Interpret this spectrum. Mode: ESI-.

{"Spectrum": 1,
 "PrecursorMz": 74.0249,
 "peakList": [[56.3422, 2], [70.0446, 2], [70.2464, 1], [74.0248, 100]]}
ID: Ion formula C2H4NO2-; adduct and structure open. May be an in-source fragment. Retention 8.2 min. Collision energy 40.

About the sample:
Organism: Homo sapiens
Instrument: Thermo Q Exactive Plus Orbitrap
Material: peripheral blood myeloid cells
Clinical group: glioblastoma
This injection: treatment: PBMC; chromatography: HILIC; Water''s Xbridge amide (100 x 3mm, 3.5 um)
Study: Title: Myeloid cell-derived creatine in the hypoxic niche promotes glioblastoma growth
